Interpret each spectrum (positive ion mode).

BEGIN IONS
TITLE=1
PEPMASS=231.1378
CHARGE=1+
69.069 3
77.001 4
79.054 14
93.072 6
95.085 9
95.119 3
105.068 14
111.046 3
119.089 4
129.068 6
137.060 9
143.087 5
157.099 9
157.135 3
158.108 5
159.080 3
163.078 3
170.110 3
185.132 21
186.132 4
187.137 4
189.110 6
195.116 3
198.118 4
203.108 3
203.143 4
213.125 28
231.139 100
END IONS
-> The ion is C15H19O2+. Retention time: 219 s.

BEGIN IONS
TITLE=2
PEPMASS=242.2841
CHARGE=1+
57.073 5
58.066 1
72.080 2 C4H10N+
74.100 1
100.114 6
123.091 1
128.139 3
130.160 3 C8H20N+
142.158 38 C9H20N+
184.151 1
184.209 8
186.221 17 C12H28N+ (C4H8 lost)
187.238 1
242.284 100 C16H36N+ precursor
END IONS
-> Tentatively Tetrabutylammonium, CCCC[N+](CCCC)(CCCC)CCCC (C16H36N, [M]+). Likely class: Organonitrogen compounds. This scan alone may not settle the call. (p = 0.54). Retention time: 117 s.
Ranked candidates for C16H36N [M]+: Tetrabutylammonium, CCCC[N+](CCCC)(CCCC)CCCC (54%); not listed (46%)

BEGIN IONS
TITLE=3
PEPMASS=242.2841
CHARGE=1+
55.079 3
57.069 99 C4H9+
58.066 100 C3H8N+
82.064 9
90.896 3
111.881 3
125.077 4
163.099 3
172.980 6
215.082 3
END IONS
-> The ion is C16H36N+. Likely class: Organonitrogen compounds. This scan alone may not settle the call. (p = 0.96). Retention time: 113 s.

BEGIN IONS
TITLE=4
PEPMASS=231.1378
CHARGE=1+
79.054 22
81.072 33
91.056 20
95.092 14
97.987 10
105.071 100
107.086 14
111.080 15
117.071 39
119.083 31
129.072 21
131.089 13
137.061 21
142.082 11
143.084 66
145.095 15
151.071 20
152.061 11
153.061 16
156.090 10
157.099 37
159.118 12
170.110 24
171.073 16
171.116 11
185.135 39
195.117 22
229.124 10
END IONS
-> The ion is C15H19O2+. Retention time: 219 s.

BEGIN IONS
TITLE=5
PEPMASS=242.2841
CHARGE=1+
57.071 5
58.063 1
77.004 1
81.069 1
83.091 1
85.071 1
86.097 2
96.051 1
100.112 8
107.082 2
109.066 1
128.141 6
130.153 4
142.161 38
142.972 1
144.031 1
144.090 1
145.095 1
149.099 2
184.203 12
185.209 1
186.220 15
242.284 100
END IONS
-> The ion is C16H36N+. This scan alone may not settle the call. Retention time: 119 s.

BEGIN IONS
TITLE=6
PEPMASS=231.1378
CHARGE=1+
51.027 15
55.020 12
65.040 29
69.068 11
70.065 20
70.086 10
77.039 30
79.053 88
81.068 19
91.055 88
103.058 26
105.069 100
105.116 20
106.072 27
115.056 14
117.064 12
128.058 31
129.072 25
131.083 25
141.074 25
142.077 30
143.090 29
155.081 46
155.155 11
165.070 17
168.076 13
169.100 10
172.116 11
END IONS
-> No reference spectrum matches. Formula: undetermined. Low-mass fragments fit 155.155 C9H19N2+, 91.055 C7H7+, 77.039 C6H5+, 70.065 C4H8N+. Retention time: 220 s.

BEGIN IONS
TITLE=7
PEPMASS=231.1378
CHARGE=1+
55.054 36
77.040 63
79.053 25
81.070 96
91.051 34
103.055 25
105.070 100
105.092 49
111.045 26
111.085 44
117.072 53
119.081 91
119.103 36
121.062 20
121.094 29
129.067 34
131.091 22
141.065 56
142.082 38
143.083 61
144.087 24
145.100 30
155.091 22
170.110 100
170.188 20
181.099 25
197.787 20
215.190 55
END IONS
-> The ion is C15H19O2+. Much of the strong signal is not assigned to this ion. Retention time: 222 s.

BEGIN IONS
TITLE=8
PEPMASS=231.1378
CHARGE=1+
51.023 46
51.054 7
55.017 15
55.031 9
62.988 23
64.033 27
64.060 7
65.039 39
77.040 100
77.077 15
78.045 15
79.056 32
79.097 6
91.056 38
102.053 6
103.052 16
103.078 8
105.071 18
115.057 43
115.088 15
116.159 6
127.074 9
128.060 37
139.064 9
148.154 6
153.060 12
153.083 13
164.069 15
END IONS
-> Likely formula C15H18O2 ([M+H]+, ion C15H19O2+). Much of the strong signal is not assigned to this ion. Retention time: 223 s.

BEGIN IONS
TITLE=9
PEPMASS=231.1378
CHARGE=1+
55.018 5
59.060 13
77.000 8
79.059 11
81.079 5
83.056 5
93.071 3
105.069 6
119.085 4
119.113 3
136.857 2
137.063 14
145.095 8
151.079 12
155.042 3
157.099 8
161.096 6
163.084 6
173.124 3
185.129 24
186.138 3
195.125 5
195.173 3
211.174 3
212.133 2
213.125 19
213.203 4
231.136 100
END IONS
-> The ion is C15H19O2+. Retention time: 221 s.

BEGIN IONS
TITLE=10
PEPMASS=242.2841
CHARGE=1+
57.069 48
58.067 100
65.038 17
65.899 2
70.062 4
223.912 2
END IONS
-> The ion is C16H36N+. This scan alone may not settle the call. Much of the strong signal is not assigned to this ion. Retention time: 116 s.

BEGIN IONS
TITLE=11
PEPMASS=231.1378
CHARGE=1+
51.026 17
53.040 19
54.986 4
65.036 4
65.059 3
67.056 12
75.019 5
77.038 100 C6H5+
78.046 14 C6H6+•
79.057 33
79.086 5
91.055 40 C7H7+
91.101 4
102.045 10
103.055 5 C8H7+
105.068 7
115.055 48 C9H7+
115.119 5
115.872 5
127.059 14
128.061 58 C10H8+•
128.113 4
129.063 3
139.048 3
141.067 14
141.124 3
152.063 7
153.069 9 C12H9+ (C3H10O2 lost)
END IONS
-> Likely formula C15H18O2 ([M+H]+, ion C15H19O2+). (p = 0.84). Retention time: 218 s.

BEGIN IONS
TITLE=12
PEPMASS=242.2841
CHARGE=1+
57.073 15
58.067 78
74.096 6 C4H12N+
86.098 4
97.072 2
100.113 100 C6H14N+
123.090 2
130.160 7 C8H20N+
142.158 41 C9H20N+
184.219 3
END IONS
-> The ion is C16H36N+. This scan alone may not settle the call. (p = 0.96). Retention time: 115 s.

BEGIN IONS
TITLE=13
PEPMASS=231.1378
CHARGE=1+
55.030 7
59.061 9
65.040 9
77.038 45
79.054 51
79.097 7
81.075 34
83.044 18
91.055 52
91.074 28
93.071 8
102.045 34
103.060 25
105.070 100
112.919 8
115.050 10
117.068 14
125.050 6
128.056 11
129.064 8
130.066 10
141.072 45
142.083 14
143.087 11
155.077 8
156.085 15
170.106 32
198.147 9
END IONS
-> The ion is C15H19O2+. Retention time: 222 s.

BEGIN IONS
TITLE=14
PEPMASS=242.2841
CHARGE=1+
57.072 18
58.067 86
59.069 2
72.078 4
82.065 6
100.112 100 C6H14N+
101.113 3
130.155 4
142.158 33 C9H20N+
END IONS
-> The ion is C16H36N+. This scan alone may not settle the call. (p = 0.96). Retention time: 120 s.

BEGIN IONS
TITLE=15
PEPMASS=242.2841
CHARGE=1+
57.071 15
58.066 51 C3H8N+
72.081 4 C4H10N+
74.095 3
94.065 2
100.112 100 C6H14N+
109.065 2
128.151 2
130.161 4
142.158 7
142.182 4
184.200 4
184.227 2
186.220 2
END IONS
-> Tentatively Tetrabutylammonium, CCCC[N+](CCCC)(CCCC)CCCC (C16H36N, [M]+). Likely class: Organonitrogen compounds. (p = 0.57). Retention time: 118 s.
Ranked candidates for C16H36N [M]+: Tetrabutylammonium, CCCC[N+](CCCC)(CCCC)CCCC (57%); not listed (43%)

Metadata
Species: Sarcandra glabra
Mass spectrometer: 6520B Q-TOF LC/MS
Preparation in this study: Purified compound standards analysed by LC-MS/MS on an Agilent 6520B Q-TOF in positive ion mode.
Material: lindenane sesquiterpenoid standard, formula C15H18O2
Run type: standard
Data set: Lindenane sesquiterpenoids from Sarcandra glabra
